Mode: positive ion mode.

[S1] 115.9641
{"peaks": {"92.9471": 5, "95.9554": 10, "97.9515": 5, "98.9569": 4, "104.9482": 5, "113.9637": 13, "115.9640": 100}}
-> Likely inorganic or metal-containing ion. (p = 0.80). Eluted at 598 s.

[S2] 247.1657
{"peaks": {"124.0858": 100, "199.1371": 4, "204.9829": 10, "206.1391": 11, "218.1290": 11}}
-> The ion at 124.0858 would be the monomer if this is a proton-bound dimer. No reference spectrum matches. Formula: undetermined. Eluted at 593 s.

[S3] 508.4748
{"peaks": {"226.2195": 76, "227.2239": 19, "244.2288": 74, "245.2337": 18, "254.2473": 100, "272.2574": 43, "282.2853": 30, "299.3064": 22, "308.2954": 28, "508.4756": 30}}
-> Likely the lipid Cer 32:2;O2 (C32H61NO3, [M+H]+). Eluted at 586 s.

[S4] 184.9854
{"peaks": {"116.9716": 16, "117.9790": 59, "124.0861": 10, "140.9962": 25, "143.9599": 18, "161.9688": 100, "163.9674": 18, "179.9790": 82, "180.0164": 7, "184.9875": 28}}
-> Likely inorganic or metal-containing ion. (p = 0.80). Eluted at 599 s.

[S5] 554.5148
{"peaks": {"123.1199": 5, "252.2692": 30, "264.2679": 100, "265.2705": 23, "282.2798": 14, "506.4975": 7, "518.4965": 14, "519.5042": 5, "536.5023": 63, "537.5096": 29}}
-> A weak lead: Cer 34:1;O3, C34H67NO4, [M+H]+. (p = 0.50). Eluted at 573 s.
Peak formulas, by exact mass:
- m/z 252.2692 C17H34N+
- m/z 264.2679 C18H34N+
- m/z 282.2798 C18H36NO+
- m/z 518.4965 C34H64NO2+ (2 H2O lost)
- m/z 536.5023 C34H66NO3+ (H2O lost)

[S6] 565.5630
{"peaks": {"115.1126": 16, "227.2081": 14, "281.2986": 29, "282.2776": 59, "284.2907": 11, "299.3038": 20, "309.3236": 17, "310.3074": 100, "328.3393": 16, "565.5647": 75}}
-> Tentatively N-[2-(hexadecanoylamino)ethyl]octadecanamide, CCCCCCCCCCCCCCCCCC(=O)NCCNC(=O)CCCCCCCCCCCCCCC or a related isomer (C36H72N2O2, [M+H]+). (p = 0.68). Eluted at 583 s.
Ranked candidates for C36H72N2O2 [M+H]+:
- N-[2-(hexadecanoylamino)ethyl]octadecanamide, CCCCCCCCCCCCCCCCCC(=O)NCCNC(=O)CCCCCCCCCCCCCCC, p=0.68
- none of these, p=0.32
Peak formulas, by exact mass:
- m/z 115.1126 C7H15O+
- m/z 282.2776 C18H36NO+
- m/z 299.3038 C18H39N2O+
- m/z 309.3236 C20H41N2+
- m/z 310.3074 C20H40NO+
- m/z 565.5647 C36H73N2O2+ (precursor)

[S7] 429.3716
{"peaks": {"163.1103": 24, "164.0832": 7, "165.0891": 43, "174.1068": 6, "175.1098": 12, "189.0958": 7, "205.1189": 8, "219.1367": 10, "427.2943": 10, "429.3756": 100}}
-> Ion formula C29H49O2+; adduct and structure open. Eluted at 581 s.

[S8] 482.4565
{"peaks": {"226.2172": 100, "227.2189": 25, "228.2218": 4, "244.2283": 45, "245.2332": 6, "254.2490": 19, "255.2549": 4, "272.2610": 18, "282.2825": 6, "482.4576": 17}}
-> Ion C30H60NO3+, likely [M+H]+ of C30H59NO3; structure open. Class: Fatty Acyls. This scan alone may not settle the call. (p = 0.89). Eluted at 580 s.
Peak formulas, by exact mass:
- m/z 226.2172 C14H28NO+
- m/z 244.2283 C14H30NO2+
- m/z 254.2490 C16H32NO+
- m/z 482.4576 C30H60NO3+ (precursor)

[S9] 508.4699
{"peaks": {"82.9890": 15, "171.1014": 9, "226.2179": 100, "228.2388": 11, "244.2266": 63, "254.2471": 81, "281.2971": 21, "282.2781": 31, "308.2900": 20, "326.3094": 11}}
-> Ion formula probably C32H62NO3+. (p = 0.63). Eluted at 584 s.
Ranked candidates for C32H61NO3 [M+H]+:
- 2-acetamidododecyl octadec-9-enoate, CCCCCCCCC=CCCCCCCCC(=O)OCC(CCCCCCCCCC)NC(C)=O, p=0.04
- 2-[[(E)-octadec-9-enoyl]amino]dodecyl acetate, CCCCCCCCC=CCCCCCCCC(=O)NC(CCCCCCCCCC)COC(C)=O, p=0.03
- none of these, p=0.93
Peak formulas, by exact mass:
- m/z 171.1014 C9H15O3+
- m/z 226.2179 C14H28NO+
- m/z 244.2266 C14H30NO2+
- m/z 254.2471 C16H32NO+
- m/z 282.2781 C18H36NO+

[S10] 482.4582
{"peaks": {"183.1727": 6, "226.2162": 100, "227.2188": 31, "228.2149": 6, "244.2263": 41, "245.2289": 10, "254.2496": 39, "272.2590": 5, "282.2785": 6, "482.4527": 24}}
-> Ion C30H60NO3+, likely [M+H]+ of C30H59NO3; structure open. Class: Fatty Acyls. This scan alone may not settle the call. (p = 0.89). Eluted at 582 s.
Peak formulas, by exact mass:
- m/z 183.1727 C12H23O+
- m/z 226.2162 C14H28NO+
- m/z 244.2263 C14H30NO2+
- m/z 254.2496 C16H32NO+
- m/z 272.2590 C16H34NO2+
- m/z 282.2785 C18H36NO+
- m/z 482.4527 C30H60NO3+ (precursor)

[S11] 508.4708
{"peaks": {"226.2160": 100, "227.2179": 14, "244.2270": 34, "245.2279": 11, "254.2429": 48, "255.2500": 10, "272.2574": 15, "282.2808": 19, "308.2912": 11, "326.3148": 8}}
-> Likely the lipid Cer 32:2;O2 (C32H61NO3, [M+H]+). (p = 0.88). Eluted at 585 s.
Peak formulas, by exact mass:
- m/z 226.2160 C14H28NO+
- m/z 244.2270 C14H30NO2+
- m/z 272.2574 C16H34NO2+
- m/z 282.2808 C18H36NO+

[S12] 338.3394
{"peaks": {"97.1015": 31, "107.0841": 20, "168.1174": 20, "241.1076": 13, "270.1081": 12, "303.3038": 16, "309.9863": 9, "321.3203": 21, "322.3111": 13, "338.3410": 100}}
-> Ion formula C22H44NO+; adduct and structure open. This scan alone may not settle the call. Eluted at 590 s.

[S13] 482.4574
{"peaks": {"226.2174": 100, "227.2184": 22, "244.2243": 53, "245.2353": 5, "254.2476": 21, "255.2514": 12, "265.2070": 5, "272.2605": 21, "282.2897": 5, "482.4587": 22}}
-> Ion C30H60NO3+, likely [M+H]+ of C30H59NO3; structure open. This scan alone may not settle the call. (p = 0.89). Eluted at 579 s.
Peak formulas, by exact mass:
- m/z 226.2174 C14H28NO+
- m/z 254.2476 C16H32NO+
- m/z 482.4587 C30H60NO3+ (precursor)

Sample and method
Species: Homo sapiens
Mass spectrometer: maXis
Preparation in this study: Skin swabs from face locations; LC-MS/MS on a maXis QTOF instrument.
Time: day 14, 0 hours after use
Treatment: Colgate facial cleanser
Material: facial skin swab
Study: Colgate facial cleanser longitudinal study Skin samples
